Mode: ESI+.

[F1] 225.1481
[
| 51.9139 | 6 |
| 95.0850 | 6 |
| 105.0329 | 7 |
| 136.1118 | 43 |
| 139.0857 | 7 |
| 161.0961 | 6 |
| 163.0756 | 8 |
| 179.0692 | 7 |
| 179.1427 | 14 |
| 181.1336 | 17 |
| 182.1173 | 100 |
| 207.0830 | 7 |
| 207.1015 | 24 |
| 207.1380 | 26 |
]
Ion C13H21O3+, likely [M+H]+ of C13H20O3; structure open. It comes off at 10.8 min.

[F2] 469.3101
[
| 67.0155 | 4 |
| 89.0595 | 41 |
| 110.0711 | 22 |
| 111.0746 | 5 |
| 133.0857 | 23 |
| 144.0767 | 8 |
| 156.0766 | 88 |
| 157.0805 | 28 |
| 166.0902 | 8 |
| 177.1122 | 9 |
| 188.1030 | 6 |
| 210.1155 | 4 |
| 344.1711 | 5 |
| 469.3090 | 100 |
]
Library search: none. No formula scored well. Fragments with one fitting formula: 156.0766 C6H10N3O2+, 144.0767 C5H10N3O2+, 133.0857 C6H13O3+, 110.0711 C5H8N3+, 89.0595 C4H9O2+. Commonly read as 133.0857 (polyethylene glycol unit), 110.0711 (histidine immonium), 89.0595 (polyethylene glycol unit), though other structures fit. It comes off at 10.8 min.

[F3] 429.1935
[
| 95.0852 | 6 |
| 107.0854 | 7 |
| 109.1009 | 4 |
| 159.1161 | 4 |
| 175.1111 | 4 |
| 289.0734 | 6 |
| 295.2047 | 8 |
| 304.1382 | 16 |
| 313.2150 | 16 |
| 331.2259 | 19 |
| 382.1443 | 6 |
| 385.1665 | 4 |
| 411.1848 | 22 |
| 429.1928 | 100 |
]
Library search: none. No formula scored well. Fragments with one fitting formula: 159.1161 C12H15+, 109.1009 C8H13+, 107.0854 C8H11+, 95.0852 C7H11+. It comes off at 10.4 min.

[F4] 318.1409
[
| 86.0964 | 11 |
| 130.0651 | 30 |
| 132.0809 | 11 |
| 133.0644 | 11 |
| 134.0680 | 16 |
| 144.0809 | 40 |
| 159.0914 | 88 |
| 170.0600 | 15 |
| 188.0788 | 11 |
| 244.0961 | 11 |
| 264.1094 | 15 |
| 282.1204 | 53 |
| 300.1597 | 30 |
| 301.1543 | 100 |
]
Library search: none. No formula scored well. Losses from the precursor: 2 H2O to 282.1204, 3 H2O to 264.1094. Fragments with one fitting formula: 159.0914 C10H11N2+, 144.0809 C10H10N+, 132.0809 C9H10N+, 130.0651 C9H8N+, 86.0964 C5H12N+. Commonly read as 159.0914 (tryptophan immonium), 130.0651 (indole methylene), though other structures fit. It comes off at 10.8 min.

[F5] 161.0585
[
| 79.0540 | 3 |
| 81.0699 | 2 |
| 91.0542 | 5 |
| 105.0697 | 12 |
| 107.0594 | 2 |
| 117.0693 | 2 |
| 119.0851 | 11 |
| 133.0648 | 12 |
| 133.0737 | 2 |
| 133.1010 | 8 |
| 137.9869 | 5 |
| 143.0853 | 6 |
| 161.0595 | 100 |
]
The ion is C10H9O2+. It comes off at 10.8 min.

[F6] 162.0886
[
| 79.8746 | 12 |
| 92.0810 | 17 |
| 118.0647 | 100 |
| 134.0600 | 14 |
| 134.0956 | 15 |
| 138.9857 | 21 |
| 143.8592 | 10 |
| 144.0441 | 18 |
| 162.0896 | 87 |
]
The ion is C8H13NNaO+. Another ion of the same compound would help confirm this. It comes off at 10.9 min.

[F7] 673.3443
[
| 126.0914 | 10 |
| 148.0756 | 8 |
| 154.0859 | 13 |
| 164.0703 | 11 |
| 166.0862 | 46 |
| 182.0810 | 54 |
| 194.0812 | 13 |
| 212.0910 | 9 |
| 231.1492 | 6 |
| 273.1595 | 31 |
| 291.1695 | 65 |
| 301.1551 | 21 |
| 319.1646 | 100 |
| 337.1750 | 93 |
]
The ion at 337.1750 would be the monomer if this is a proton-bound dimer. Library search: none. No formula scored well. Fragments with one fitting formula: 166.0862 C9H12NO2+, 154.0859 C8H12NO2+, 126.0914 C7H12NO+. It comes off at 10.6 min.

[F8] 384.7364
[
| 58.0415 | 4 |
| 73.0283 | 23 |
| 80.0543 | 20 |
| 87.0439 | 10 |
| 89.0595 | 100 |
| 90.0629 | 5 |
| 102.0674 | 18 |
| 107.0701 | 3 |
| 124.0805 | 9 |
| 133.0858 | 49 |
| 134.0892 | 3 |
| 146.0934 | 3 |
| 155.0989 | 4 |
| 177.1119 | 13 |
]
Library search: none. No formula scored well. Fragments with one fitting formula: 133.0858 C6H13O3+, 89.0595 C4H9O2+, 87.0439 C4H7O2+, 73.0283 C3H5O2+. Commonly read as 133.0858 (polyethylene glycol unit), 89.0595 (polyethylene glycol unit), though other structures fit. It comes off at 10.5 min.

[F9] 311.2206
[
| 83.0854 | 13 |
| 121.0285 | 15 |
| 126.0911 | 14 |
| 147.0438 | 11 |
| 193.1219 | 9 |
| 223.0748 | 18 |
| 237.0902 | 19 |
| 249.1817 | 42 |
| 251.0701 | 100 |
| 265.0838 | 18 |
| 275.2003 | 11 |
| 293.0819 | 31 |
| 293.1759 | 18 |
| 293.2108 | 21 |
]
Ion formula probably C18H31O4+. Another ion of the same compound would help confirm this. It comes off at 10.9 min.

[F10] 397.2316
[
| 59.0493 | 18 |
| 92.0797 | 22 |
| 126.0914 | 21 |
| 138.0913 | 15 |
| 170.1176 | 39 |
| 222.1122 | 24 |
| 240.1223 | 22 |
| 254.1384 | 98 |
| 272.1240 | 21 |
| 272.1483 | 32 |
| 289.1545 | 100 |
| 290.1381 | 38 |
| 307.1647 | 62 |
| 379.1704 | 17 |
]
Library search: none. No formula scored well. Fragments with one fitting formula: 170.1176 C9H16NO2+, 138.0913 C8H12NO+, 126.0914 C7H12NO+, 59.0493 C3H7O+. It comes off at 10.9 min.

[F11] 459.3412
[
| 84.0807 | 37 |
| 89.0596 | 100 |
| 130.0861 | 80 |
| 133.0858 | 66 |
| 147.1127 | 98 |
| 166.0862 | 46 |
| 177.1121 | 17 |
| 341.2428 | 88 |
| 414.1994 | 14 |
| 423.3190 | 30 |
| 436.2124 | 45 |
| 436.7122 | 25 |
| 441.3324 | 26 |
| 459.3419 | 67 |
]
Ion formula probably C24H47N2O6+. It comes off at 10.6 min.
Assigned peaks: 84.0807: C5H10N+ | 130.0861: C6H12NO2+ | 147.1127: C6H15N2O2+ | 166.0862: C9H12NO2+ | 341.2428: C18H33N2O4+ loss of C6H14O2 | 441.3324: C24H45N2O5+ loss of H2O | 459.3419: precursor

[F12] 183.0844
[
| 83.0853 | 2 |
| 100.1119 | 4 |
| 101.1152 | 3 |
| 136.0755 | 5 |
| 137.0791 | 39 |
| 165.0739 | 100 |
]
The ion is C9H12NO3+. What was isolated is the M+1 isotope of that ion. It comes off at 10.5 min.

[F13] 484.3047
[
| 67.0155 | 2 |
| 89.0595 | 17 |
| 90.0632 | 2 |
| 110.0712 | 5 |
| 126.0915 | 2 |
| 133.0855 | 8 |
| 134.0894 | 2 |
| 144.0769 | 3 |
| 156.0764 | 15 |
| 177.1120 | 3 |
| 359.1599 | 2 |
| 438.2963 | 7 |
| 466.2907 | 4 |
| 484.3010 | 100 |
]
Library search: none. No formula scored well. Fragments with one fitting formula: 156.0764 C6H10N3O2+, 144.0769 C5H10N3O2+, 133.0855 C6H13O3+, 126.0915 C7H12NO+, 110.0712 C5H8N3+, 89.0595 C4H9O2+. Commonly read as 133.0855 (polyethylene glycol unit), 110.0712 (histidine immonium), 89.0595 (polyethylene glycol unit), though other structures fit. It comes off at 10.9 min.

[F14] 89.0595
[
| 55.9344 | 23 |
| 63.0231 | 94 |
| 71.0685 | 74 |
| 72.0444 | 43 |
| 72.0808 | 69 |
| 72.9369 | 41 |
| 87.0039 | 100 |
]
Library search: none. No formula scored well. It comes off at 10.5 min.

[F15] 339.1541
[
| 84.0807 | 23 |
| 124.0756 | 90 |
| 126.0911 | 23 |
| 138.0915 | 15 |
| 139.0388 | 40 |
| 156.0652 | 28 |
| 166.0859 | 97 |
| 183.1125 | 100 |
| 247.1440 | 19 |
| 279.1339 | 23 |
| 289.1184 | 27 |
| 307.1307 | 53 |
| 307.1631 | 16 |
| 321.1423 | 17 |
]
Ion C16H23N2O6+, likely [M+H]+ of C16H22N2O6; structure open. It comes off at 10.4 min.
Assigned peaks: 84.0807: C5H10N+ | 124.0756: C7H10NO+ | 126.0911: C7H12NO+ | 138.0915: C8H12NO+ | 139.0388: C7H7O3+ | 156.0652: C7H10NO3+ loss of C9H13NO3 | 166.0859: C9H12NO2+ loss of C7H11NO4 | 183.1125: C9H15N2O2+ loss of C7H8O4 | 247.1440: C14H19N2O2+ loss of C2H4O4 | 279.1339: C14H19N2O4+ loss of C2H4O2 | 289.1184: C15H17N2O4+ loss of CH6O2

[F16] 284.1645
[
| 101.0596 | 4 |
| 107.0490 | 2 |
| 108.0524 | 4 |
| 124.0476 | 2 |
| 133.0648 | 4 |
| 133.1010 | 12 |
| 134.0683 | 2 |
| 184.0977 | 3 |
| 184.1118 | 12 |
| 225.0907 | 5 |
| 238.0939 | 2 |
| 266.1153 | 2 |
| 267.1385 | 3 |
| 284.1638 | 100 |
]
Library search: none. Tentative formulas, best first: C18H22NO2+ (59% of fragment height). Under C18H22NO2+: peaks explained: 267.1385 C18H19O2+, 225.0907 C15H13O2+, 184.1118 C13H14N+, 133.1010 C10H13+, 133.0648 C9H9O+, 107.0490 C7H7O+, 101.0596 C5H9O2+. Losses from the precursor: NH3 to 267.1385, C3H9N to 225.0907. It comes off at 10.8 min.

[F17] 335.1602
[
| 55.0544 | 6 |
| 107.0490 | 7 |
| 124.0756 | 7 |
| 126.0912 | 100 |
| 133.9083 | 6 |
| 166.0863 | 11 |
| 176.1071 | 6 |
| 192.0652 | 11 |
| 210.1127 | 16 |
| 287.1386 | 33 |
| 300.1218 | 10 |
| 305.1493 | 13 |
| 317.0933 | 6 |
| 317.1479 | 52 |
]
Ion formula probably C17H23N2O5+. A better scan would help confirm this. It comes off at 10.6 min.
Assigned peaks: 55.0544: C4H7+ | 107.0490: C7H7O+ | 124.0756: C7H10NO+ | 126.0912: C7H12NO+ | 166.0863: C9H12NO2+ loss of C8H11NO3 | 176.1071: C11H14NO+ loss of C6H9NO4 | 192.0652: C10H10NO3+ loss of C7H13NO2 | 210.1127: C11H16NO3+ loss of C6H7NO2 | 287.1386: C16H19N2O3+ loss of CH4O2 | 300.1218: C17H18NO4+ loss of H2O + NH3 | 305.1493: C16H21N2O4+ loss of CH2O | 317.1479: C17H21N2O4+ loss of H2O

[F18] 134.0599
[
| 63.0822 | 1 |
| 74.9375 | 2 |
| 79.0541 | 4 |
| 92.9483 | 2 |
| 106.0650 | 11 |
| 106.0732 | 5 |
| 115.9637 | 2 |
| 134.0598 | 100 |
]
[M+H]+ of C8H7NO; best candidate, uncertain: 2-Oxindole, O=C1Cc2ccccc2N1. It comes off at 10.9 min.
Chance of each structure: 2-Oxindole, O=C1Cc2ccccc2N1 as [M+H]+, p=0.61 | 10-oxa-3-azabicyclo[5.3.0]deca-1(7),2,4,5-tetraene, C1=CN=CC2=C(C=1)CCO2 as [M+H]+, p=0.06 | 2-Amino-3-methylbenzoic acid, Cc1cccc(C(=O)O)c1N as [M+H-H2O]+, p=0.05 | something else, p=0.28
Assigned peaks: 79.0541: C6H7+ loss of C2HNO | 106.0650: C7H8N+ loss of CO | 134.0598: precursor

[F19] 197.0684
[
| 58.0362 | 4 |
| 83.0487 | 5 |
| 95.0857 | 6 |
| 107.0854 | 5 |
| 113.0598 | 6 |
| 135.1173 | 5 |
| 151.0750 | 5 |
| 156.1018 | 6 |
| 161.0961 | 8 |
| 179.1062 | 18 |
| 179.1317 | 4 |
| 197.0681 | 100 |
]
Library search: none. No formula scored well. It comes off at 10.9 min.

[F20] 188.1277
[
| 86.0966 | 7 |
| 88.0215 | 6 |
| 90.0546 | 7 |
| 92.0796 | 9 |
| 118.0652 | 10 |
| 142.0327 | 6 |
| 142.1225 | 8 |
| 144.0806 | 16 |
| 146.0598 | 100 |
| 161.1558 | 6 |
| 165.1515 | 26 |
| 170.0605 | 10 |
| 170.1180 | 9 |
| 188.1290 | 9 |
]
Ion formula probably C9H18NO3+. Some main peaks are unassigned, so the spectrum may be mixed. It comes off at 10.7 min.

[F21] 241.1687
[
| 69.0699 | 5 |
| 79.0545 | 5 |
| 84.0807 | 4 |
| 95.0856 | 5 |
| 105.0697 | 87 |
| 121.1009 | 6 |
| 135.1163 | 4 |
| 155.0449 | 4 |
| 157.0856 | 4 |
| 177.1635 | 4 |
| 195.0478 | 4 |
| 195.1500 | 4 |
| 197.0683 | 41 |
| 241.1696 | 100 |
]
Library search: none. No formula scored well. Fragments with one fitting formula: 121.1009 C9H13+, 105.0697 C8H9+, 95.0856 C7H11+, 79.0545 C6H7+, 69.0699 C5H9+. It comes off at 10.8 min.

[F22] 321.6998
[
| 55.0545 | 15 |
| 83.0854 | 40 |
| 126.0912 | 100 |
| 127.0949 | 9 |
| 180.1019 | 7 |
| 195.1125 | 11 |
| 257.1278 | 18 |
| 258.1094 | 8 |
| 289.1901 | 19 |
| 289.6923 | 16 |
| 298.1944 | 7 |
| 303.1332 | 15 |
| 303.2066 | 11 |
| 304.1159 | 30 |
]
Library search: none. No formula scored well. Fragments with one fitting formula: 83.0854 C6H11+, 55.0545 C4H7+. It comes off at 11.0 min.

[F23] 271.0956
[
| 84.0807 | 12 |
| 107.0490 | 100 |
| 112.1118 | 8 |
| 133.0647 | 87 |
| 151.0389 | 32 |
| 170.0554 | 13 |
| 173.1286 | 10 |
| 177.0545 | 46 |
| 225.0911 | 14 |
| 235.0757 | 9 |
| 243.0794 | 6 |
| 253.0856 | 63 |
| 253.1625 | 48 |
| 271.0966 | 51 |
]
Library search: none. No formula scored well. Losses from the precursor: H2O to 253.0856, CH2O2 to 225.0911. Fragments with one fitting formula: 173.1286 C8H17N2O2+, 112.1118 C7H14N+, 107.0490 C7H7O+, 84.0807 C5H10N+. It comes off at 10.4 min.

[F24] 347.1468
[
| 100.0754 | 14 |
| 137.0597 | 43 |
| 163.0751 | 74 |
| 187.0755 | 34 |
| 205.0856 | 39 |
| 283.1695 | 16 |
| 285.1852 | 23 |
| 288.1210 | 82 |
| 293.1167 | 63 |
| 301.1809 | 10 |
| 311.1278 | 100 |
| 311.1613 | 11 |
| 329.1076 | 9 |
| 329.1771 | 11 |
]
Ion C19H23O6+, likely [M+H]+ of C19H22O6; structure open. It comes off at 10.9 min.
Assigned peaks: 137.0597: C8H9O2+ | 163.0751: C10H11O2+ loss of C9H12O4 | 187.0755: C12H11O2+ loss of C7H12O4 | 205.0856: C12H13O3+ loss of C7H10O3 | 293.1167: C19H17O3+ loss of 3 H2O | 311.1278: C19H19O4+ loss of 2 H2O

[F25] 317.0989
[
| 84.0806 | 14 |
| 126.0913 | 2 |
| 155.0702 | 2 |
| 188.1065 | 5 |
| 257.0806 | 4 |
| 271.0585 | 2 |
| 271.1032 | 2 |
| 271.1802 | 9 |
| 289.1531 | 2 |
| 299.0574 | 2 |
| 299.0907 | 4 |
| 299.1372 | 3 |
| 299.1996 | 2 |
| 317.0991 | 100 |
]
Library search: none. No formula scored well. Fragments with one fitting formula: 155.0702 C8H11O3+, 126.0913 C7H12NO+, 84.0806 C5H10N+. Commonly read as 84.0806 (lysine or pipecolate immonium), though other structures fit. It comes off at 10.9 min.

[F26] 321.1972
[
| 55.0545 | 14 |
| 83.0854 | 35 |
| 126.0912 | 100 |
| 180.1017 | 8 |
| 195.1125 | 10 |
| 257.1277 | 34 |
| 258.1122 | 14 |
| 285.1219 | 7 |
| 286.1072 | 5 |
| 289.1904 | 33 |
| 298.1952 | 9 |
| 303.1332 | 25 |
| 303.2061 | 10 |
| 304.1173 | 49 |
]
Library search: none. No formula scored well. Fragments with one fitting formula: 126.0912 C7H12NO+, 83.0854 C6H11+, 55.0545 C4H7+. It comes off at 11.0 min.

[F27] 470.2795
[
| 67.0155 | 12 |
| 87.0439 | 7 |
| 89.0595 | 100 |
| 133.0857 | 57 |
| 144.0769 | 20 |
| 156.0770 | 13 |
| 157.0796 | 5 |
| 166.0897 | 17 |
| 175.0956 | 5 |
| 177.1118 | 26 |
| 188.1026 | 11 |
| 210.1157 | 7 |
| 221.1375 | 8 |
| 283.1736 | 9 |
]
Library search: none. No formula scored well. Fragments with one fitting formula: 144.0769 C5H10N3O2+, 133.0857 C6H13O3+, 89.0595 C4H9O2+, 87.0439 C4H7O2+. Commonly read as 133.0857 (polyethylene glycol unit), 89.0595 (polyethylene glycol unit), though other structures fit. It comes off at 10.8 min.

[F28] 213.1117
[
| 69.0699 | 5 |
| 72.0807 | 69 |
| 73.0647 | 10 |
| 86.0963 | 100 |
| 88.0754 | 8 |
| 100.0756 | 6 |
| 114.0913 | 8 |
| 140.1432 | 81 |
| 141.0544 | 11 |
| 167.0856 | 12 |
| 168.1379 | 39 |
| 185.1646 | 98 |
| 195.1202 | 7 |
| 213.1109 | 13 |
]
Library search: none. No formula scored well. Fragments with one fitting formula: 141.0544 C7H9O3+, 88.0754 C4H10NO+, 73.0647 C4H9O+, 72.0807 C4H10N+, 69.0699 C5H9+. It comes off at 10.7 min.

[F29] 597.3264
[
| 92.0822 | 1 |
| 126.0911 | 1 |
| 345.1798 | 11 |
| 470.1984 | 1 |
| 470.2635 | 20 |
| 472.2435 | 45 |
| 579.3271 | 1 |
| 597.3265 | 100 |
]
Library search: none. Tentative formulas, best first: C32H45N4O7+ (86% of fragment height). It comes off at 10.5 min.

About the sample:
Organism: Homo sapiens
Preparation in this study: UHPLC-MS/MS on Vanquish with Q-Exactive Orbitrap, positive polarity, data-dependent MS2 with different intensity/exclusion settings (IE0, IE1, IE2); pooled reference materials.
Extract: wet
Material: stool
Treatment: vegan diet
Method: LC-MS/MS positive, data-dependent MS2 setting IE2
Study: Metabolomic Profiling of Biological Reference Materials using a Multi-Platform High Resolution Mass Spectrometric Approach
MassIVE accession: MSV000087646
